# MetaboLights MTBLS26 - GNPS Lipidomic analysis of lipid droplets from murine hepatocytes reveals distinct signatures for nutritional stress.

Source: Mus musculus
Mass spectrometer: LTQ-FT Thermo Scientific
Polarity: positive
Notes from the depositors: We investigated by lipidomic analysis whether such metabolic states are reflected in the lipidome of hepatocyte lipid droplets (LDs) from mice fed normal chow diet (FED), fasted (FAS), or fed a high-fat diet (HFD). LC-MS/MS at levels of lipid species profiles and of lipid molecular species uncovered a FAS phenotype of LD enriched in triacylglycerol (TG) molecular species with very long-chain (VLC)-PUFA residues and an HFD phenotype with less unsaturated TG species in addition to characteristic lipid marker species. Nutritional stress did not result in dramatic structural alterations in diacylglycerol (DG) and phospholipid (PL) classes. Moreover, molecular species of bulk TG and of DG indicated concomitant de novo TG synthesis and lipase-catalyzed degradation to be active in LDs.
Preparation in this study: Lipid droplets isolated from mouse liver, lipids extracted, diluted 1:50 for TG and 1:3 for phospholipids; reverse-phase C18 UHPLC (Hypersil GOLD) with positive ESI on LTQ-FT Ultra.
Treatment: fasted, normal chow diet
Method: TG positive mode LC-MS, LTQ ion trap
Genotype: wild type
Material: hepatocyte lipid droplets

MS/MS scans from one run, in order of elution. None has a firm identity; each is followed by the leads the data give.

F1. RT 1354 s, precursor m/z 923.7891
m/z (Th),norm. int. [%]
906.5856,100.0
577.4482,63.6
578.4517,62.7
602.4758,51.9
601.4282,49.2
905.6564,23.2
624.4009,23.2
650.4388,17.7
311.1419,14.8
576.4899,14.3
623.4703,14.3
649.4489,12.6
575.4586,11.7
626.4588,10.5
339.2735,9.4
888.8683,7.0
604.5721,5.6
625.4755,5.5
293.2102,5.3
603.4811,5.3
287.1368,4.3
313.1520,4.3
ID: Best ion formula, uncertain: C59H104NO6+. What was isolated is the M+1 isotope of that ion. Estimated probability 0.71.

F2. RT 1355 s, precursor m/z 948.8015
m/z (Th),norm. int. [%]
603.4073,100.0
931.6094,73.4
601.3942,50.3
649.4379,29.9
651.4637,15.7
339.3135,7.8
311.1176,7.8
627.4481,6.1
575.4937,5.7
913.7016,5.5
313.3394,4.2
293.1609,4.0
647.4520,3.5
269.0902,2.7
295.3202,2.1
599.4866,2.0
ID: Best ion formula, uncertain: C61H106NO6+. Some main peaks are unassigned, so the spectrum may be mixed.

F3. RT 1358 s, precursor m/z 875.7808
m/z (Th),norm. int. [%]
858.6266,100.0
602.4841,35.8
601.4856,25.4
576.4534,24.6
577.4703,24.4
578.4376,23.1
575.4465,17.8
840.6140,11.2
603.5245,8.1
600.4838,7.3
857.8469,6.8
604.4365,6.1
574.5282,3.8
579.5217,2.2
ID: Best ion formula, uncertain: C55H104NO6+. What was isolated is the M+1 isotope of that ion.

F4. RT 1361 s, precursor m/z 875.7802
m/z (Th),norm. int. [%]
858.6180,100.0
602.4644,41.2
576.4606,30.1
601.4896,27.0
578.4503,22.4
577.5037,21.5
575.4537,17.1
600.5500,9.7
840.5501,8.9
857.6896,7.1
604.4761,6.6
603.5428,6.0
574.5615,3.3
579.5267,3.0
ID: Best ion formula, uncertain: C55H104NO6+. What was isolated is the M+1 isotope of that ion.

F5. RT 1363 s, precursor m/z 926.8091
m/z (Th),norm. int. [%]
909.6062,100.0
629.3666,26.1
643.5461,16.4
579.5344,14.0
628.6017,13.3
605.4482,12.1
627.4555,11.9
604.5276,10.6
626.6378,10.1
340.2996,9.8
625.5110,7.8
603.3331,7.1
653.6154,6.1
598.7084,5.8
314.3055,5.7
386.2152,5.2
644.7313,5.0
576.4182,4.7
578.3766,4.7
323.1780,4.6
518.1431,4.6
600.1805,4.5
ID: Best ion formula, uncertain: C59H108NO6+. This scan alone may not settle the call. Some main peaks are unassigned, so the spectrum may be mixed.

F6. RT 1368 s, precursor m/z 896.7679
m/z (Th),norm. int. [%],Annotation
551.4316,100.0,C33H59O6+
879.6010,84.6,
623.4425,39.6,
575.4274,31.7,C35H59O6+
599.5558,24.7,C37H75O5+
311.1506,21.5,C16H23O6+
313.3686,8.9,
601.4974,8.1,
577.6000,7.4,
293.1512,6.6,C20H21O2+
597.5068,6.1,C36H69O6+
549.5750,5.7,
269.2351,4.3,
861.3686,3.6,
879.0414,2.5,
251.2207,2.3,
ID: Best ion formula, uncertain: C57H102NO6+.

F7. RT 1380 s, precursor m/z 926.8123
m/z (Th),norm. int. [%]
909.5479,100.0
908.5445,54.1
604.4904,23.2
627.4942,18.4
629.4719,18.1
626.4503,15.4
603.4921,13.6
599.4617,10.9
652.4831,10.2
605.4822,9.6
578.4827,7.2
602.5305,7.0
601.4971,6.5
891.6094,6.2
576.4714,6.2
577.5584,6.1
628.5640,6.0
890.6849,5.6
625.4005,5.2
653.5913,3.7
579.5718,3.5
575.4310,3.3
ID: Best ion formula, uncertain: C59H108NO6+. Some main peaks are unassigned, so the spectrum may be mixed.

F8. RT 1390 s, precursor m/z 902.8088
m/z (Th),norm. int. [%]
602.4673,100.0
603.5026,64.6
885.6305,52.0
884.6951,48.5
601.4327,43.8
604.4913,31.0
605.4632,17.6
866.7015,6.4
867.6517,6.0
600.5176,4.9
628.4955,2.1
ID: Ion formula C57H108NO6+; adduct and structure open. This scan alone may not settle the call. Some main peaks are unassigned, so the spectrum may be mixed.

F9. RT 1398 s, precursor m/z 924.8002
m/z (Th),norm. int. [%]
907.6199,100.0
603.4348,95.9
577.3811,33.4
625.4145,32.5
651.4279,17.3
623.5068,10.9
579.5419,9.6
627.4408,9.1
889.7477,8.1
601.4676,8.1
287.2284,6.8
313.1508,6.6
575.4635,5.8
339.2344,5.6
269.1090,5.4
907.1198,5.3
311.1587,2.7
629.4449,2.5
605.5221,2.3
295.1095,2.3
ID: Best ion formula, uncertain: C59H106NO6+. Some main peaks are unassigned, so the spectrum may be mixed.

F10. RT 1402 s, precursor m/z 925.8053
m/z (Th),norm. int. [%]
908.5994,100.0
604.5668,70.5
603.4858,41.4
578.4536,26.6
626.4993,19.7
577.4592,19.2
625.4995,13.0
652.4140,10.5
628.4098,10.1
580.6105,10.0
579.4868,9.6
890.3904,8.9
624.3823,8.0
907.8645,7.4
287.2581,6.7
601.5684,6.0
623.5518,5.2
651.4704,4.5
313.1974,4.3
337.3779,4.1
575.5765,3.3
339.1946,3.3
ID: Best ion formula, uncertain: C59H106NO6+. What was isolated is the M+1 isotope of that ion.

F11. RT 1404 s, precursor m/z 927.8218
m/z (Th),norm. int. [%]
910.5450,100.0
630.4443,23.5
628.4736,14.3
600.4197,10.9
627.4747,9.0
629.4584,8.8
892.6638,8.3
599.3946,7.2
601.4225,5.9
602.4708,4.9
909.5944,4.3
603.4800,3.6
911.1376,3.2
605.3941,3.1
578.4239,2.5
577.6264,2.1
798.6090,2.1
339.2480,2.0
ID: Best ion formula, uncertain: C59H108NO6+. What was isolated is the M+1 isotope of that ion.

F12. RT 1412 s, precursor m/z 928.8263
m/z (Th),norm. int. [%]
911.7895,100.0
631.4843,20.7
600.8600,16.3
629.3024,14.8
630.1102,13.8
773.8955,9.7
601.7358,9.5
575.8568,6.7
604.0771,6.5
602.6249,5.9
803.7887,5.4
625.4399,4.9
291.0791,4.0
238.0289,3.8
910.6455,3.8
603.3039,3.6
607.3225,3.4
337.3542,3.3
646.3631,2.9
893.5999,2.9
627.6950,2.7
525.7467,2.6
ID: Best ion formula, uncertain: C59H110NO6+. This scan alone may not settle the call.

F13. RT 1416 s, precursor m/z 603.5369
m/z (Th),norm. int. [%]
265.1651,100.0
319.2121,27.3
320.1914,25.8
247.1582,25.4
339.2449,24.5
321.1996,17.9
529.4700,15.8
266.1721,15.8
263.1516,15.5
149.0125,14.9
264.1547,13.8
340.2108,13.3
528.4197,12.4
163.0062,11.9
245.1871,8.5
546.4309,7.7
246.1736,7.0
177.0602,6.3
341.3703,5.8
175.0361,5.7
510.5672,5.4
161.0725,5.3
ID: Best ion formula, uncertain: C39H71O4+. This scan alone may not settle the call. Some main peaks are unassigned, so the spectrum may be mixed.

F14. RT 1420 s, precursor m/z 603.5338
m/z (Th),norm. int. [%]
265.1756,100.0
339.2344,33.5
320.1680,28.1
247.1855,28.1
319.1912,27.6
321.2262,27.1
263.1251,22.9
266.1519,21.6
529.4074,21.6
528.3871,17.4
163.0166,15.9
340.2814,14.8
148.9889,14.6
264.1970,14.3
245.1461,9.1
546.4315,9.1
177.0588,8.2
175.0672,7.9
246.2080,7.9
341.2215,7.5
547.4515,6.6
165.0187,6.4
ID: Best ion formula, uncertain: C39H71O4+. This scan alone may not settle the call. Some main peaks are unassigned, so the spectrum may be mixed.

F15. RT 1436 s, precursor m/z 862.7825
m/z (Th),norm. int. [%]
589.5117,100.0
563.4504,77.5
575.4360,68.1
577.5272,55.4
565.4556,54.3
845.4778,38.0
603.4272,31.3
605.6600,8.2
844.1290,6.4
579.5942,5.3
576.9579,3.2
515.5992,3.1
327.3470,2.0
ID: Best ion formula, uncertain: C54H104NO6+.
